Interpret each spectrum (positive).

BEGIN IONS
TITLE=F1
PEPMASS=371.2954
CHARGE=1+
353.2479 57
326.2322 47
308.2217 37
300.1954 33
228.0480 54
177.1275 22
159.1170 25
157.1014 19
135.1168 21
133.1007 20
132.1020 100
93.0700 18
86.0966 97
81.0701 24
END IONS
Small ions: 159.1170 C12H15+, 157.1014 C12H13+, 135.1168 C10H15+, 133.1007 C10H13+, 132.1020 C6H14NO2+, 93.0700 C7H9+, 86.0966 C5H12N+, 81.0701 C6H9+. Retention time: 235 s.

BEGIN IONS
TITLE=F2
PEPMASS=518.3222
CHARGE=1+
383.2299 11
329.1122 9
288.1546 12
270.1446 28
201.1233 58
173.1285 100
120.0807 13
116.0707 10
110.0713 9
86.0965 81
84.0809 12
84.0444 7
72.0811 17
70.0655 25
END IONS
Formula candidates: C28H44N3O6+ (90% of fragment height). Small ions: 120.0807 C8H10N+, 116.0707 C5H10NO2+, 110.0713 C5H8N3+, 86.0965 C5H12N+, 84.0809 C5H10N+, 84.0444 C4H6NO+, 72.0811 C4H10N+, 70.0655 C4H8N+. Retention time: 148 s.

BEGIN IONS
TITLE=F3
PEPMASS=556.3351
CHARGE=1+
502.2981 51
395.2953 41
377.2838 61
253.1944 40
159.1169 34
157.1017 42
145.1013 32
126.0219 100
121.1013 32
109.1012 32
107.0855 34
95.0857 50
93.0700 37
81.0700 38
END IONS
Small ions: 159.1169 C12H15+, 157.1017 C12H13+, 145.1013 C11H13+, 121.1013 C9H13+, 109.1012 C8H13+, 107.0855 C8H11+, 95.0857 C7H11+, 93.0700 C7H9+, 81.0700 C6H9+. Retention time: 227 s.

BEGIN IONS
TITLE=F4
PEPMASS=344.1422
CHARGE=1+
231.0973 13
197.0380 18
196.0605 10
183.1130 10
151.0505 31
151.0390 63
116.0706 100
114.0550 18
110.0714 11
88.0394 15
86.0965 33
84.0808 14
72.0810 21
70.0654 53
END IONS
Small ions: 116.0706 C5H10NO2+, 114.0550 C5H8NO2+, 88.0394 C3H6NO2+, 86.0965 C5H12N+, 84.0808 C5H10N+, 72.0810 C4H10N+, 70.0654 C4H8N+. Retention time: 41 s.

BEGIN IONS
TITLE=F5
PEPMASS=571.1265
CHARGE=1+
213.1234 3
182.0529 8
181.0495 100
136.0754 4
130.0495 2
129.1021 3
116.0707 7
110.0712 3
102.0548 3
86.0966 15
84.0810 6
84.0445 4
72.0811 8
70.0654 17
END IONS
Formula candidates: C19H27N2O18+ (96% of fragment height). Small ions: 116.0707 C5H10NO2+, 86.0966 C5H12N+, 84.0810 C5H10N+, 72.0811 C4H10N+, 70.0654 C4H8N+. Retention time: 111 s.

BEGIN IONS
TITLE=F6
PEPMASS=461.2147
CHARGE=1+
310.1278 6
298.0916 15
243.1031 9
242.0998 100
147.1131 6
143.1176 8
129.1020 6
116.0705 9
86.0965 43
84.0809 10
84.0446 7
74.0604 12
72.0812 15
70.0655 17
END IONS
Small ions: 116.0705 C5H10NO2+, 86.0965 C5H12N+, 84.0809 C5H10N+, 84.0446 C4H6NO+, 74.0604 C3H8NO+, 72.0812 C4H10N+, 70.0655 C4H8N+. Retention time: 40 s.

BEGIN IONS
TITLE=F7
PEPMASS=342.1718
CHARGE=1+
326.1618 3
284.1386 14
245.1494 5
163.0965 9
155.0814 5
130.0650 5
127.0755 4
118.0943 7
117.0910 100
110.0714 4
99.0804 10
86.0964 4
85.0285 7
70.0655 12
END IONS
Formula candidates: C20H24NO4+ (69% of fragment height). Small ions: 130.0650 C9H8N+, 85.0285 C4H5O2+, 70.0655 C4H8N+. Retention time: 65 s.

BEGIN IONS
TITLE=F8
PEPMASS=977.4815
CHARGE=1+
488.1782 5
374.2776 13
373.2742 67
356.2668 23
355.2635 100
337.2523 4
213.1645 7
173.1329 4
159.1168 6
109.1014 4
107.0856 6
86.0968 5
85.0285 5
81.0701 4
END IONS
Small ions: 159.1168 C12H15+, 107.0856 C8H11+, 86.0968 C5H12N+. Retention time: 224 s.

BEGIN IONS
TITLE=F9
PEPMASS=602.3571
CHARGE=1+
531.2942 62 C30H43O8+
513.2843 53 C30H41O7+
495.2751 25
439.1869 57
356.2661 31
355.2635 91
337.2518 100
319.2419 35 C24H31+
177.0548 28 C10H9O3+
163.0391 87 C9H7O3+
159.1170 40 C12H15+
86.0966 70
72.0812 29
70.0655 29
END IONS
The ion is C30H52NO11+. (p = 1.00). Retention time: 207 s.

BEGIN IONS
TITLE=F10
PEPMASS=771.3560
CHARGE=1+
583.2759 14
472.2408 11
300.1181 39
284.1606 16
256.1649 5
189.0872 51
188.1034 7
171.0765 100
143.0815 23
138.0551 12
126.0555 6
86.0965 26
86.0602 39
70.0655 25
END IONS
Small ions: 171.0765 C7H11N2O3+, 143.0815 C6H11N2O2+, 138.0551 C7H8NO2+, 126.0555 C6H8NO2+, 86.0965 C5H12N+, 86.0602 C4H8NO+, 70.0655 C4H8N+. Retention time: 94 s.

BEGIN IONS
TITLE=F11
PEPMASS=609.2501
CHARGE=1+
512.2682 23 C26H42NO7S+
494.2568 23
477.2492 15
476.2462 41 C23H40O8S+•
351.2321 29
333.2210 26
210.1360 17
209.1326 100
177.0545 48 C10H9O3+
145.0284 21 C9H5O2+
126.0219 19 C2H8NO3S+
86.0965 25 C5H12N+
72.0811 14 C4H10N+
70.0655 13 C4H8N+
END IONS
Ion C26H45N2O10S2+, likely [M+NH4]+ of C26H41NO10S2; structure open. (p = 0.89). Retention time: 169 s.

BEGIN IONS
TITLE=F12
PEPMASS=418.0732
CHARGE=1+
339.2277 13
271.0416 24 C7H15N2O5S2+
239.0154 13
148.0393 68 C8H6NO2+
146.0270 93 C5H8NO2S+
126.0219 100 C2H8NO3S+
118.0321 63 C4H8NOS+
116.0705 14 C5H10NO2+
110.0713 21 C5H8N3+
86.0966 60 C5H12N+
84.0809 16 C5H10N+
76.0218 31 C2H6NS+
72.0811 24 C4H10N+
70.0655 27 C4H8N+
END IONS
Ion formula probably C15H20N3O7S2+. (p = 0.52). Retention time: 119 s.

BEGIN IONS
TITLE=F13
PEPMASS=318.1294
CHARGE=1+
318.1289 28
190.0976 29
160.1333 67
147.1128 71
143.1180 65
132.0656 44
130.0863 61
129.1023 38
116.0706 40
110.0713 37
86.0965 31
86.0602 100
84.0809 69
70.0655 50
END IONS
Formula candidates: C12H20N3O7+ (100% of fragment height). The first would be C12H19N3O7 as [M+H]+. Under C12H20N3O7+: fragment formulas: 190.0976 C10H12N3O+, 160.1333 C8H18NO2+, 147.1128 C6H15N2O2+, 143.1180 C7H15N2O+, 132.0656 C5H10NO3+, 130.0863 C6H12NO2+, 129.1023 C6H13N2O+, 116.0706 C5H10NO2+, 110.0713 C5H8N3+, 86.0965 C5H12N+, 86.0602 C4H8NO+, 84.0809 C5H10N+, 70.0655 C4H8N+. Retention time: 20 s.

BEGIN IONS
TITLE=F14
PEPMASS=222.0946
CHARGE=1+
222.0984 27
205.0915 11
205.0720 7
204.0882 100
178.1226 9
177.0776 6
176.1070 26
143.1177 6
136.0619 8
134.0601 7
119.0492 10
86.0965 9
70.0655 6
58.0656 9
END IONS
Small ions: 70.0655 C4H8N+, 58.0656 C3H8N+. Retention time: 47 s.

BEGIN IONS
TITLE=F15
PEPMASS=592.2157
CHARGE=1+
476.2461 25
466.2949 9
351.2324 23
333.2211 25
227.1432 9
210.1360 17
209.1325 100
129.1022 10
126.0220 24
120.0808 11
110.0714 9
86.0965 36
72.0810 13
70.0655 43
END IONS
Small ions: 120.0808 C8H10N+, 86.0965 C5H12N+, 72.0810 C4H10N+, 70.0655 C4H8N+. Retention time: 170 s.

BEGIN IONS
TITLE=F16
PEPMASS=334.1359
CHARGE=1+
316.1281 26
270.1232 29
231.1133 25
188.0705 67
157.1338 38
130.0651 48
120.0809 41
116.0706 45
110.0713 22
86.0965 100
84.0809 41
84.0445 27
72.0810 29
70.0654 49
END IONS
Formula candidates: C17H18F2N3O2+ (92% of fragment height). Small ions: 157.1338 C8H17N2O+, 130.0651 C9H8N+, 120.0809 C8H10N+, 116.0706 C5H10NO2+, 86.0965 C5H12N+, 84.0809 C5H10N+, 84.0445 C4H6NO+, 72.0810 C4H10N+, 70.0654 C4H8N+. Retention time: 101 s.

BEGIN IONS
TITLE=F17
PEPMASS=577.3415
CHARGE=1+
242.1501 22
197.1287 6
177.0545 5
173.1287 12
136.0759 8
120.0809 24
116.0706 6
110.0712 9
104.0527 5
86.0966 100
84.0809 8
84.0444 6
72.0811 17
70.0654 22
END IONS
Small ions: 136.0759 C8H10NO+, 120.0809 C8H10N+, 116.0706 C5H10NO2+, 110.0712 C5H8N3+, 86.0966 C5H12N+, 84.0809 C5H10N+, 84.0444 C4H6NO+, 72.0811 C4H10N+, 70.0654 C4H8N+. Retention time: 164 s.

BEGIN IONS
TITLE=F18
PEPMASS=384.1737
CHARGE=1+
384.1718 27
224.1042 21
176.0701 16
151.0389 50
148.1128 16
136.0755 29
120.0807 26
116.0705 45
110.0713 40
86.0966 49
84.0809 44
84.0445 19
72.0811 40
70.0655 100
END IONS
Small ions: 148.1128 C10H14N+, 120.0807 C8H10N+, 116.0705 C5H10NO2+, 86.0966 C5H12N+, 84.0809 C5H10N+, 84.0445 C4H6NO+, 72.0811 C4H10N+, 70.0655 C4H8N+. Retention time: 91 s.

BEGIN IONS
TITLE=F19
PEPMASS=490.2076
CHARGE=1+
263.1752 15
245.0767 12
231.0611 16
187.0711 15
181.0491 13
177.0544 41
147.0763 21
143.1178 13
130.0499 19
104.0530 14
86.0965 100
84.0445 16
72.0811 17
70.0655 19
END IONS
Small ions: 147.0763 C5H11N2O3+, 130.0499 C5H8NO3+, 86.0965 C5H12N+, 84.0445 C4H6NO+, 72.0811 C4H10N+, 70.0655 C4H8N+. Retention time: 41 s.

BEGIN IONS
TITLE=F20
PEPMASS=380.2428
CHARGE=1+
231.1382 95 C15H19O2+
219.1496 100
213.1276 77
202.1227 43 C13H16NO+
185.1323 33 C14H17+
185.0965 27 C13H13O+
163.0393 74 C9H7O3+
131.0492 46 C9H7O+
127.0390 78 C6H7O3+
119.0856 34 C9H11+
109.0285 95 C6H5O2+
97.0285 30 C5H5O2+
86.0966 39 C5H12N+
81.0338 29 C5H5O+
END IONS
Ion formula probably C21H34NO5+. (p = 0.80). Retention time: 203 s.

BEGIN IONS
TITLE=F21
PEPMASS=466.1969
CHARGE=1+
466.1970 100 C25H28N3O6+ (precursor)
407.1811 7
406.1766 21 C23H24N3O4+
392.1574 7
391.1529 7
389.1494 7 C23H21N2O4+
319.1290 8 C16H19N2O5+
304.1175 28 C16H18NO5+
297.1219 7 C17H17N2O3+
285.1229 21 C16H17N2O3+
163.0868 16 C9H11N2O+
109.0649 9 C7H9O+
93.0698 8 C7H9+
81.0700 7 C6H9+
END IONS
Ion formula probably C25H28N3O6+. (p = 0.80). Retention time: 225 s.

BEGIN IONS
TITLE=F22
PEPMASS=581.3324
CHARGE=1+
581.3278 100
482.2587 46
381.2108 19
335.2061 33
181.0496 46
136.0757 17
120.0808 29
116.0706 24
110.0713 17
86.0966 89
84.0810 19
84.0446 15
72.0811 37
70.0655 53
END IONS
Small ions: 120.0808 C8H10N+, 116.0706 C5H10NO2+, 86.0966 C5H12N+, 84.0810 C5H10N+, 84.0446 C4H6NO+, 72.0811 C4H10N+, 70.0655 C4H8N+. Retention time: 139 s.

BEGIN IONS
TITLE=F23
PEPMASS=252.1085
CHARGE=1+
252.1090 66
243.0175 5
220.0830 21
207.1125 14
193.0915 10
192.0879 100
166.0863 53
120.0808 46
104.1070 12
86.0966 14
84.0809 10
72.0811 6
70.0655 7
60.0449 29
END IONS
Precursor loses CH4O to 220.0830, C2H4O2 to 192.0879. Small ions: 104.1070 C5H14NO+, 86.0966 C5H12N+, 84.0809 C5H10N+, 72.0811 C4H10N+, 70.0655 C4H8N+, 60.0449 C2H6NO+. Retention time: 56 s.

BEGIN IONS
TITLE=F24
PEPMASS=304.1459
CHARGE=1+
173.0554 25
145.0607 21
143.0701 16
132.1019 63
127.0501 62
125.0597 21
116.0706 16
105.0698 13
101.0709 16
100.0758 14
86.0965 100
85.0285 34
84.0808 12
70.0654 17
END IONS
Small ions: 116.0706 C5H10NO2+, 105.0698 C8H9+, 101.0709 C4H9N2O+, 100.0758 C5H10NO+, 86.0965 C5H12N+, 85.0285 C4H5O2+, 84.0808 C5H10N+, 70.0654 C4H8N+. Retention time: 72 s.

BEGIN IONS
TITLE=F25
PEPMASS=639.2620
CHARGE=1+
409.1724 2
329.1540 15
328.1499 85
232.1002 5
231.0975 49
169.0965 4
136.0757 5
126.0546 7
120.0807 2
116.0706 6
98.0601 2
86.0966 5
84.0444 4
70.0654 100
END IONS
Small ions: 116.0706 C5H10NO2+, 70.0654 C4H8N+. Retention time: 87 s.

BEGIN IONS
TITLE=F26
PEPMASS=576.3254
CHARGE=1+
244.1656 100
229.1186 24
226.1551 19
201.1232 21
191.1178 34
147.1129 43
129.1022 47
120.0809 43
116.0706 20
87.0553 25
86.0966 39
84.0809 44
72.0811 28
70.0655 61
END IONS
Small ions: 147.1129 C6H15N2O2+, 120.0809 C8H10N+, 116.0706 C5H10NO2+, 87.0553 C3H7N2O+, 86.0966 C5H12N+, 84.0809 C5H10N+, 72.0811 C4H10N+, 70.0655 C4H8N+. Retention time: 42 s.

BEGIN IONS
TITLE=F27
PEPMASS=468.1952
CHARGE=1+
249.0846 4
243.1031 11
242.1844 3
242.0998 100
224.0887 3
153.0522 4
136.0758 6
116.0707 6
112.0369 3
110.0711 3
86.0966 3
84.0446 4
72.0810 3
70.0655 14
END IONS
Small ions: 136.0758 C8H10NO+, 116.0707 C5H10NO2+, 70.0655 C4H8N+. Retention time: 38 s.

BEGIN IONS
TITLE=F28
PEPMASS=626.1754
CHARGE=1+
492.2754 3
212.1031 4
181.0495 16 C9H9O4+
178.0582 10
177.0547 100 C10H9O3+
156.0323 5
151.0392 10 C8H7O3+
145.0284 29 C9H5O2+
136.0757 3
120.0808 7
110.0713 5
86.0966 19
72.0811 8
70.0654 16
END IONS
Ion C27H32NO16+, likely [M+NH4]+ of C27H28O16; structure open. (p = 0.73). Retention time: 181 s.

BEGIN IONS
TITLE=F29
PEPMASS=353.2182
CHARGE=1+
353.2182 100 C17H29N4O4+ (precursor)
311.2070 25 C15H27N4O3+
307.2122 11 C16H27N4O2+
266.1860 20 C14H24N3O2+
249.1790 15
248.1757 74 C14H22N3O+
161.1070 10 C10H13N2+
120.0808 29 C8H10N+
116.0707 15 C5H10NO2+
110.0712 11 C5H8N3+
86.0965 40 C5H12N+
84.0809 30 C5H10N+
72.0812 13 C4H10N+
70.0654 24 C4H8N+
END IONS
Ion formula probably C17H29N4O4+. Another ion of the same compound would help confirm this. (p = 0.66). Retention time: 148 s.

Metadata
Source: Mus musculus
Acquired on: Q Exactive
Study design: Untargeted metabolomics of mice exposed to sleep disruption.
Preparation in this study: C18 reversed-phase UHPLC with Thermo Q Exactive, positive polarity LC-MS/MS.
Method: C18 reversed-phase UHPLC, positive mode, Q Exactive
Strain: C57BL/6N
Treatment: sleep disruption (group not specified)
Data set: ONR MouseStudy
